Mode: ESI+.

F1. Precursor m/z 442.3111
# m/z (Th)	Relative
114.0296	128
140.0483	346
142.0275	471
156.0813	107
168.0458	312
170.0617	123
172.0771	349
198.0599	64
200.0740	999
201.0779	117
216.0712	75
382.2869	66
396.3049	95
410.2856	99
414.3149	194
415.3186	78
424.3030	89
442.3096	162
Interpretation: Precursor loses CO to 414.3149. Low-mass fragments fit 156.0813 C11H10N+. No formula scored well. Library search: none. Retention time: 5.4 min.

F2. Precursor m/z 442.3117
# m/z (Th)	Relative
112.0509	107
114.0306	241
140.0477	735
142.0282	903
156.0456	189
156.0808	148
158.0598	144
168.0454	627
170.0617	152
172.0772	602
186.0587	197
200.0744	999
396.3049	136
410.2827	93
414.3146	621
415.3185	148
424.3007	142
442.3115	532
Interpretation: Precursor loses H2O to 424.3007, CO to 414.3146, CH2O2 to 396.3049. Low-mass fragments fit 156.0808 C11H10N+. No formula scored well. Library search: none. Retention time: 5.4 min.

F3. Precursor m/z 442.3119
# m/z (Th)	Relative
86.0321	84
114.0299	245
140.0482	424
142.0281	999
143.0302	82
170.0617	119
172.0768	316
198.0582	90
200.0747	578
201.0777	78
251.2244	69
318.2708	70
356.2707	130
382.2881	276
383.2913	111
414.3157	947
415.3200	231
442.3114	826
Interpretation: Precursor loses CO to 414.3157, C2H4O2 to 382.2881. No formula scored well. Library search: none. Retention time: 5.5 min.

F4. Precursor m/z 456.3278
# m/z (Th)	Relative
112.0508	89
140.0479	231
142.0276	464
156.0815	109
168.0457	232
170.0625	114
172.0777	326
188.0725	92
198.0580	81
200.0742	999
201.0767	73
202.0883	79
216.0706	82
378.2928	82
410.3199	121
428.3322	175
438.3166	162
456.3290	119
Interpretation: Precursor loses H2O to 438.3166, CO to 428.3322, CH2O2 to 410.3199. Low-mass fragments fit 156.0815 C11H10N+. No formula scored well. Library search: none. Retention time: 5.6 min.

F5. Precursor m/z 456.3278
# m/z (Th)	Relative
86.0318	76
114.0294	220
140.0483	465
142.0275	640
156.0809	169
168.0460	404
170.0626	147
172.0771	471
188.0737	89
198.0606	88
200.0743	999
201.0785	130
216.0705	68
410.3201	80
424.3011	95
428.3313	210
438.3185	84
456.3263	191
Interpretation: Precursor loses CO to 428.3313. Low-mass fragments fit 156.0809 C11H10N+. No formula scored well. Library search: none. Retention time: 5.6 min.

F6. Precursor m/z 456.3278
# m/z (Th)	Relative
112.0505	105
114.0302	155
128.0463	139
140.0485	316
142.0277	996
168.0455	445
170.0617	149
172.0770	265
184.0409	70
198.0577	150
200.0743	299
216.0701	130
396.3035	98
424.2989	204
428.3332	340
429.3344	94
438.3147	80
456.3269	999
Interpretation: Precursor loses CO to 428.3332, CH4O to 424.2989. Low-mass fragments fit 112.0505 C4H6N3O+. No formula scored well. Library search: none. Retention time: 5.8 min.

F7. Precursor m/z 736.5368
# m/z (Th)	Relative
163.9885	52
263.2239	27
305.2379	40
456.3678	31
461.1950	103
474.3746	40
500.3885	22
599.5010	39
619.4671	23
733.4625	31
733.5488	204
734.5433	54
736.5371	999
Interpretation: Ion formula probably C40H75NNaO9+. This ion alone may not settle the call. Retention time: 6.9 min.

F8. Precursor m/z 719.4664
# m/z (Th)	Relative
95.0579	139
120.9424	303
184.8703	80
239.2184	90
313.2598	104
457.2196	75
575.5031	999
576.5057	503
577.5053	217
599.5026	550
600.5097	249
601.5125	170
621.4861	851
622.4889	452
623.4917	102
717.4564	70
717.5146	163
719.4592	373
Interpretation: Likely formula C39H69O8P ([M+Na]+, ion C39H69NaO8P+). This scan alone may not settle the call. Retention time: 7.0 min.
Peak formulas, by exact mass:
- m/z 621.4861 C39H66NaO4+ loss of H3PO4
- m/z 599.5026 C37H68NaO4+

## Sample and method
Study organism: Several mushrooms species
Acquired on: impact HD
Study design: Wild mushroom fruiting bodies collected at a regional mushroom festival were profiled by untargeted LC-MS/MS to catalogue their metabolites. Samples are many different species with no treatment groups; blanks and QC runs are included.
This injection: setting: wild collected, mushroom festival, rural; extract: methanol; material: mushroom fruiting body tissue
Project: Mount Pisgah Mushrooms 2019 Samples
Tags: Mushrooms, Mount Pisgah
